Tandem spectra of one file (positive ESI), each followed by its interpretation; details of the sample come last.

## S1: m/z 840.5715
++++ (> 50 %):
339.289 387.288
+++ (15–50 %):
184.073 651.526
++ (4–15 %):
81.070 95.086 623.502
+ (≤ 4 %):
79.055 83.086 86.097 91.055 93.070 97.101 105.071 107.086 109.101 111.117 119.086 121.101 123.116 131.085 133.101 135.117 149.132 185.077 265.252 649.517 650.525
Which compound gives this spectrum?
Ion formula C46H83NO10P+; adduct and structure open. RT = 453 s Collision energy 25.

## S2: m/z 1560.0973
++++ (> 50 %):
184.073 [C5H15NO4P+]
+++ (15–50 %):
780.552
+ (≤ 4 %):
86.097 104.107 125.000 198.089 730.537 830.567 1560.101 [C88H157N2O16P2+ (precursor)]
Identity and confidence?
[2M+H]+ of PC 36:5, C44H78NO8P. Another ion of the same compound would help confirm this. RT = 454 s Collision energy 25.

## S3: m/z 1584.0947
++++ (> 50 %):
184.073 [C5H15NO4P+]
++ (4–15 %):
86.097 [C5H12N+] 780.553 804.552
+ (≤ 4 %):
104.107 125.000 198.089 621.487 622.491 1584.103 [C90H157N2O16P2+ (precursor)]
Annotation?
Tentative composition C90H157N2O16P2+. RT = 455 s Collision energy 25.

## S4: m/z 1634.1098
++++ (> 50 %):
184.073
++ (4–15 %):
86.097 [C5H12N+] 804.552 830.568
+ (≤ 4 %):
104.107 125.000 198.089 1634.112 [C92H160N2NaO16P2+ (precursor)]
Identity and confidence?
Likely the lipid PC 38:6 (C46H80NO8P, [2M+Na]+). Another ion of the same compound would help confirm this. RT = 457 s Collision energy 25.

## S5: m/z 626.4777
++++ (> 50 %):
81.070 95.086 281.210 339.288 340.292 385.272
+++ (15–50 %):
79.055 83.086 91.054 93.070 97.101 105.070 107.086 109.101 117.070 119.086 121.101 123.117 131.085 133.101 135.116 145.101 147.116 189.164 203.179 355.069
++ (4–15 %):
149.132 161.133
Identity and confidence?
By mass alone: 161.133 C12H17+, 149.132 C11H17+, 135.116 C10H15+, 133.101 C10H13+, 131.085 C10H11+, 123.117 C9H15+, 121.101 C9H13+, 119.086 C9H11+, 117.070 C9H9+, 109.101 C8H13+, 107.086 C8H11+, 105.070 C8H9+, 97.101 C7H13+, 95.086 C7H11+, 93.070 C7H9+, 91.054 C7H7+, 83.086 C6H11+, 81.070 C6H9+, 79.055 C6H7+. No confident formula. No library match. RT = 457 s Collision energy 25.

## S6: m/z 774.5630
++++ (> 50 %):
184.073 [C5H15NO4P+]
++ (4–15 %):
86.097 [C5H12N+] 774.563 [C42H81NO9P+ (precursor)]
+ (≤ 4 %):
104.107 125.000
Best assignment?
Likely the lipid PC 34:2;O (C42H80NO9P, [M+H]+). RT = 457 s Collision energy 25.

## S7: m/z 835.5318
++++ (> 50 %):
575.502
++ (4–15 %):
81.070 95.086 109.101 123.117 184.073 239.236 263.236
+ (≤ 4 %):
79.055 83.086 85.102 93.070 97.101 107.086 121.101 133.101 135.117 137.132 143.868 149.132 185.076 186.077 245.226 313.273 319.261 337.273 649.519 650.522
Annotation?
Ion formula C43H80O13P+; adduct and structure open. RT = 458 s Collision energy 25.

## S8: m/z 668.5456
++++ (> 50 %):
335.258 [C21H35O3+] 339.288 533.417
+++ (15–50 %):
81.070 [C6H9+] 83.086 [C6H11+] 93.070 [C7H9+] 95.086 [C7H11+] 109.101 [C8H13+] 121.101 [C9H13+] 135.117 [C10H15+] 149.132 [C11H17+] 261.219 337.273 [C21H37O3+] 599.502
++ (4–15 %):
79.055 [C6H7+] 97.101 [C7H13+] 107.086 [C8H11+] 119.086 [C9H11+] 123.117 [C9H15+] 131.085 [C10H11+] 133.101 [C10H13+] 159.116 163.148 [C12H19+] 184.072 243.209 265.252 [C18H33O+] 493.391 [C30H53O5+] 617.511
What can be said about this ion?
Tentative composition C39H74NO7+. RT = 458 s Collision energy 25.

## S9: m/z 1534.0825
++++ (> 50 %):
184.073
++ (4–15 %):
86.097 [C5H12N+] 730.537 804.552
+ (≤ 4 %):
104.107 125.000 198.089 1534.085 [C84H156N2NaO16P2+ (precursor)]
Best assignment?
[2M+Na]+ of C42H78NO8P; a weak lead is PE-NMe(16:0/20:3(8Z,11Z,14Z)), CCCCCC=CCC=CCC=CCCCCCCC(=O)OC(COC(=O)CCCCCCCCCCCCCCC)COP(=O)(O)OCCNC or something close to it. Another ion of the same compound would help confirm this. RT = 459 s Collision energy 25.

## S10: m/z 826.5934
++++ (> 50 %):
184.073 [C5H15NO4P+] 643.468 [C36H68O7P+]
+++ (15–50 %):
146.981 767.461
++ (4–15 %):
86.097 [C5H12N+] 621.487 [C34H70O7P+] 808.585 [C46H83NO8P+ (loss of H2O)]
+ (≤ 4 %):
104.107 125.000 301.232 511.221
Identity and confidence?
Likely the lipid PC 38:4;O (C46H84NO9P, [M+H]+). The spectrum may be mixed. RT = 459 s Collision energy 25.

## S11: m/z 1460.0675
++++ (> 50 %):
184.073 [C5H15NO4P+]
++ (4–15 %):
185.076 730.537 731.541
+ (≤ 4 %):
86.097 125.000 198.088
What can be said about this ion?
Likely the lipid PC 32:2 (C40H76NO8P, [2M+H]+). Another ion of the same compound would help confirm this. RT = 460 s Collision energy 25.

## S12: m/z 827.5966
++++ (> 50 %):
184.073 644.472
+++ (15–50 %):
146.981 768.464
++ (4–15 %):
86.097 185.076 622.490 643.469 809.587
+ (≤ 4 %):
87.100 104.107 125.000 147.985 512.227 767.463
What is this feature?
Tentative composition C46H85NO9P+. What was isolated is the M+1 isotope of that ion. The spectrum may be mixed. RT = 460 s Collision energy 25.

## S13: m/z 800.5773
++++ (> 50 %):
184.073 [C5H15NO4P+]
++ (4–15 %):
86.097 [C5H12N+] 800.579 [C44H83NO9P+ (precursor)]
+ (≤ 4 %):
104.107 125.000 185.076
Best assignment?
Tentative composition C44H83NO9P+. Class: Glycerophospholipids. RT = 460 s Collision energy 25.

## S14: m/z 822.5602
++++ (> 50 %):
184.073
+++ (15–50 %):
822.563 [C44H82NNaO9P+ (precursor)]
++ (4–15 %):
86.097 [C5H12N+] 403.281 549.486 [C33H66NaO4+] 639.495 763.486
+ (≤ 4 %):
81.070 95.085 100.076 102.128 104.107 109.101 125.000 146.981 185.076 339.289 381.299 385.272 401.266 496.336 523.469 551.503 577.514 621.484 623.504 650.523 754.524
Identity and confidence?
Tentative composition C44H82NNaO9P+. Class: Glycerophospholipids. Another ion of the same compound would help confirm this. RT = 462 s Collision energy 25.

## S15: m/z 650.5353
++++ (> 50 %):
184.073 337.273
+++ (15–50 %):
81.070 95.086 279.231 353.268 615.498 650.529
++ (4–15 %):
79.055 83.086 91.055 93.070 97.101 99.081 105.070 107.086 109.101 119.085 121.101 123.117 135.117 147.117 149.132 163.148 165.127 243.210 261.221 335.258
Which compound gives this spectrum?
By mass alone: 149.132 C11H17+, 147.117 C11H15+, 135.117 C10H15+, 123.117 C9H15+, 121.101 C9H13+, 109.101 C8H13+, 107.086 C8H11+, 105.070 C8H9+, 99.081 C6H11O+, 97.101 C7H13+, 95.086 C7H11+, 93.070 C7H9+, 91.055 C7H7+, 83.086 C6H11+, 81.070 C6H9+, 79.055 C6H7+. No confident formula. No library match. RT = 463 s Collision energy 25.

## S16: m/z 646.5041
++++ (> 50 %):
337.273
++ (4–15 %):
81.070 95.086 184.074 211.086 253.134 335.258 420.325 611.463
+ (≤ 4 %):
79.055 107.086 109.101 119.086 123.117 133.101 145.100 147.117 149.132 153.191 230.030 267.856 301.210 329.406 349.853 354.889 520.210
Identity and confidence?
By mass alone: 95.086 C7H11+, 81.070 C6H9+. No confident formula. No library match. RT = 464 s Collision energy 25.

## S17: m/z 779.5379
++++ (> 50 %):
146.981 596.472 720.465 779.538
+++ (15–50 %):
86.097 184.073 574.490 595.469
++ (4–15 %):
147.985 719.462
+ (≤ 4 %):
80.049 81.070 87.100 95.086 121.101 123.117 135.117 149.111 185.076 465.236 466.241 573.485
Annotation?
Likely the lipid PC 34:3 (C42H78NO8P, [M+Na]+). What was isolated is the M+1 isotope of that ion. RT = 465 s Collision energy 25.

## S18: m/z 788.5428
++++ (> 50 %):
647.502 [C36H72O7P+]
+++ (15–50 %):
313.273 599.503 [C39H67O4+]
++ (4–15 %):
79.055 [C6H7+] 81.070 [C6H9+] 91.055 [C7H7+] 93.070 [C7H9+] 95.086 [C7H11+] 105.070 [C8H9+] 107.086 [C8H11+] 109.101 [C8H13+] 119.086 [C9H11+] 121.101 [C9H13+] 131.085 [C10H11+] 133.101 [C10H13+] 184.073 [C5H15NO4P+] 337.273
+ (≤ 4 %):
83.086 117.070 123.117 135.116 145.101 147.117 159.116 161.132 203.179 263.236 301.231
What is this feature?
Tentative composition C42H79NO10P+. The spectrum may be mixed. RT = 465 s Collision energy 25.

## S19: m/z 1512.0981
++++ (> 50 %):
184.073 [C5H15NO4P+]
++ (4–15 %):
185.076 756.552 757.555
+ (≤ 4 %):
86.097 125.000 198.089
Best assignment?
Likely the lipid PC 34:3 (C42H78NO8P, [2M+H]+). Another ion of the same compound would help confirm this. RT = 465 s Collision energy 25.

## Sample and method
Acquired on: Thermo Q Exactive Plus Orbitrap
Method: positive mode, reversed phase C18
Run type: pooled QC
This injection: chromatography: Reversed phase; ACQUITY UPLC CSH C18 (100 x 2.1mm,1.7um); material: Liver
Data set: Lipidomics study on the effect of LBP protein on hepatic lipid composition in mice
